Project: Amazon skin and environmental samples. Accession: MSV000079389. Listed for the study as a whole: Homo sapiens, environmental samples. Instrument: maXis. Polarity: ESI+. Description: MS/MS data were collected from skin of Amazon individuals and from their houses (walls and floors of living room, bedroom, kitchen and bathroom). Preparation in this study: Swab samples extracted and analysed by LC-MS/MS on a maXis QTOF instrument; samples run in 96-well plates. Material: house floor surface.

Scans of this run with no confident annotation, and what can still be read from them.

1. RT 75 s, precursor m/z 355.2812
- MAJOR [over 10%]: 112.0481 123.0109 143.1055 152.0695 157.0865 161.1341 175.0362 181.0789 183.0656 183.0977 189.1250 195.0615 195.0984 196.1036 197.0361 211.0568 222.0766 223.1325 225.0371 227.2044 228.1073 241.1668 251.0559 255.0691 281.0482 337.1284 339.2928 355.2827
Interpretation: No confident formula. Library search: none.

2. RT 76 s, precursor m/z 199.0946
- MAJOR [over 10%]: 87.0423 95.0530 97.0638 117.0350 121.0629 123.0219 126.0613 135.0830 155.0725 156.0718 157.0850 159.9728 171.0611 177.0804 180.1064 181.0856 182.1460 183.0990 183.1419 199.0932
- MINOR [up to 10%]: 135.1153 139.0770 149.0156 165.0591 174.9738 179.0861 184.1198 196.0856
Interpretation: Best ion formula, uncertain: C8H16NaO4+. Another ion of the same compound would help confirm this.

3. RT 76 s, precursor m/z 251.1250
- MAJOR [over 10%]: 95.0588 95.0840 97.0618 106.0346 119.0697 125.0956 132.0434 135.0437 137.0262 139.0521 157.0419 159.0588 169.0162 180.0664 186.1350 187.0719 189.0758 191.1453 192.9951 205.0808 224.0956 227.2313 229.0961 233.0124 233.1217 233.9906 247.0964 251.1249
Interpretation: Best ion formula, uncertain: C12H20NaO4+. This scan alone may not settle the call. Some main peaks are unassigned, so the spectrum may be mixed.

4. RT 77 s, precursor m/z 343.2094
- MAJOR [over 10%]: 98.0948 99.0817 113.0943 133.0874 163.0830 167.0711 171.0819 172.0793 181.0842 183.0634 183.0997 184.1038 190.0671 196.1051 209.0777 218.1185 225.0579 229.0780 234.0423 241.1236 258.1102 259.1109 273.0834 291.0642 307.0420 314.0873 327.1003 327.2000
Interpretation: Best ion formula, uncertain: C16H32NaO6+. Some main peaks are unassigned, so the spectrum may be mixed.

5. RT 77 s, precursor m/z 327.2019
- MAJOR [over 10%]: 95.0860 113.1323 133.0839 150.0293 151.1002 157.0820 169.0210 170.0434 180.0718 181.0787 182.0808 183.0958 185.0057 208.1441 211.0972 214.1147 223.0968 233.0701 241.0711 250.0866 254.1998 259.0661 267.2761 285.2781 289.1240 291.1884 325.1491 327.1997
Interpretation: Best ion formula, uncertain: C14H31O8+. Some main peaks are unassigned, so the spectrum may be mixed.

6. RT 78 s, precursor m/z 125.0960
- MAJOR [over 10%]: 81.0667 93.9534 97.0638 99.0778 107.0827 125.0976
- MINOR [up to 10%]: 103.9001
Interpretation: Best ion formula, uncertain: C8H13O+. This scan alone may not settle the call.

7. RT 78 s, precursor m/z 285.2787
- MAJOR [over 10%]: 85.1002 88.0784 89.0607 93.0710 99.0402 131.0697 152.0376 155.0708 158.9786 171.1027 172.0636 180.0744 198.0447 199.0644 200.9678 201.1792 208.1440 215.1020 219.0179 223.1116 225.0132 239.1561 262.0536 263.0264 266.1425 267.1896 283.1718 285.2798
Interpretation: Best ion formula, uncertain: C18H37O2+. Some main peaks are unassigned, so the spectrum may be mixed.

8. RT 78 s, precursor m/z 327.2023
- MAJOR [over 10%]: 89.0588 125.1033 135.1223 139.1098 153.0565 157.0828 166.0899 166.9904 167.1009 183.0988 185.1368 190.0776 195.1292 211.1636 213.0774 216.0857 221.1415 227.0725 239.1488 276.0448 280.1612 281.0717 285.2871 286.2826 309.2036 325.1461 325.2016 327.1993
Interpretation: Best ion formula, uncertain: C14H31O8+. Some main peaks are unassigned, so the spectrum may be mixed.

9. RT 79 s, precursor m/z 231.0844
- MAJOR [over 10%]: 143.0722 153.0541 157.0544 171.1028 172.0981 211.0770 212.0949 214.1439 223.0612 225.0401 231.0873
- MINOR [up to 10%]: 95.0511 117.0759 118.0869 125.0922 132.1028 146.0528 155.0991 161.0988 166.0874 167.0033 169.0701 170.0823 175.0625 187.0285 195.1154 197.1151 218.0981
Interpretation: Losses from the precursor: HF to 211.0770. No confident formula. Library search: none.

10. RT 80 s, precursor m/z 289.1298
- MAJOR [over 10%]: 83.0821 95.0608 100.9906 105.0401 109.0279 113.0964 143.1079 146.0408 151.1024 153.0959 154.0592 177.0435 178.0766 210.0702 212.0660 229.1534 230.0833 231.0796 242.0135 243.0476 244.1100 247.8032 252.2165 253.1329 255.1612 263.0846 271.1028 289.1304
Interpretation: Best ion formula, uncertain: C14H17N4O3+.

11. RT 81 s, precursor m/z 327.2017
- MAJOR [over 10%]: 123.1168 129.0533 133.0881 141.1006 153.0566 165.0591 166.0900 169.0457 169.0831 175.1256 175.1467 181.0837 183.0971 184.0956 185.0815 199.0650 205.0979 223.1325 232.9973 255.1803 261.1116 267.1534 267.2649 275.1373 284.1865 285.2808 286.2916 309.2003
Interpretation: Best ion formula, uncertain: C14H31O8+. This scan alone may not settle the call. Some main peaks are unassigned, so the spectrum may be mixed.

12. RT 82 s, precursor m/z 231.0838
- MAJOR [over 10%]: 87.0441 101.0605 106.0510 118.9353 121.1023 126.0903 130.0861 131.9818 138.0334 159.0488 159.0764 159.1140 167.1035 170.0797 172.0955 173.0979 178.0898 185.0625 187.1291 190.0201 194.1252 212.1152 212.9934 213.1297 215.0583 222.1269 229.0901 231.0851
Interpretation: Small ions: 159.0764 C6H11N2O3+, 101.0605 C5H9O2+, 87.0441 C4H7O2+. No confident formula. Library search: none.

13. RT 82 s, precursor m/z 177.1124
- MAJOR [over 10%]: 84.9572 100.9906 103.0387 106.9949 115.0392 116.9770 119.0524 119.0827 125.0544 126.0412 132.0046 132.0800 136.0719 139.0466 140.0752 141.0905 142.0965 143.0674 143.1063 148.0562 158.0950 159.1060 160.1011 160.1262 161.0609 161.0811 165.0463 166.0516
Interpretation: Composition C8H17O4+; not identified further. Some main peaks are unassigned, so the spectrum may be mixed.

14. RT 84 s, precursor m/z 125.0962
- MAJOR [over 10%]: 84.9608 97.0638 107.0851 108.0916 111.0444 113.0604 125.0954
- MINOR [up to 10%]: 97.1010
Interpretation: Best ion formula, uncertain: C8H13O+.

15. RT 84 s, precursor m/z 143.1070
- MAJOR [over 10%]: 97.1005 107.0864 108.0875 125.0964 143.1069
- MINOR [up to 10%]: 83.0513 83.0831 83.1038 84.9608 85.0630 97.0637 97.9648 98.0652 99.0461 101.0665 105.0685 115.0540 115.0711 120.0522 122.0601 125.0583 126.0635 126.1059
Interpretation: Tentatively gamma-Octanolactone, CCCCC1CCC(=O)O1 or a related isomer (C8H14O2, [M+H]+). Likely class: Lactones.
Peaks: 97.0637 = C6H9O+ (loss of C2H6O); 97.1005 = C7H13+ (loss of CH2O2); 107.0864 = C8H11+ (loss of 2 H2O); 125.0964 = C8H13O+ (loss of H2O); 143.1069 = C8H15O2+ precursor
Possible structures for C8H14O2 [M+H]+ (probability): gamma-Octanolactone, CCCCC1CCC(=O)O1, p=0.12; CCCC1CCCC(=O)O1, p=0.12; 4,6-dimethyloxepan-2-one, CC1COC(=O)CC(C)C1, p=0.09; other, p=0.67

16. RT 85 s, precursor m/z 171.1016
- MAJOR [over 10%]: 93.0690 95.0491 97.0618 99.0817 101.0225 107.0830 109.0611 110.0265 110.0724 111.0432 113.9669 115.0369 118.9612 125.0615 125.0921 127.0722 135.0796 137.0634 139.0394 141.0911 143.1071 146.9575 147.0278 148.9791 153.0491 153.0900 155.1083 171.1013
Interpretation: Likely formula C9H14O3 ([M+H]+, ion C9H15O3+).

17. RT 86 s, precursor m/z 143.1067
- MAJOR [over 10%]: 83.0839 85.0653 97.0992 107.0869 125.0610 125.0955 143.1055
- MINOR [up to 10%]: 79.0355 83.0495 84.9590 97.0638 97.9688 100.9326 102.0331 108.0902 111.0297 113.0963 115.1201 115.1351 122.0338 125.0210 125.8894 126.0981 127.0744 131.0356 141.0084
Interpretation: Composition C8H15O2+; not identified further. This scan alone may not settle the call.

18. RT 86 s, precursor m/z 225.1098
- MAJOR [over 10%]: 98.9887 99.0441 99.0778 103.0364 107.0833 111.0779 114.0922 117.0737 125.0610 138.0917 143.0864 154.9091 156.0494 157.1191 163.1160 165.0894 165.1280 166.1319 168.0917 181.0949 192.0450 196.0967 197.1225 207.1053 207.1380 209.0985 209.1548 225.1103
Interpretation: Best ion formula, uncertain: C10H18NaO4+. The call may need more than this one scan. Some main peaks are unassigned, so the spectrum may be mixed.

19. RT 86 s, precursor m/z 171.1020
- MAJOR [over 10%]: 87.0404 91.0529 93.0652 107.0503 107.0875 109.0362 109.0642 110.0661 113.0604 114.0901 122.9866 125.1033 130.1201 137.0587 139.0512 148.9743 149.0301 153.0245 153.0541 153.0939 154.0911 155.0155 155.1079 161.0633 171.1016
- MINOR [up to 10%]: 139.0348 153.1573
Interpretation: Likely formula C9H14O3 ([M+H]+, ion C9H15O3+).
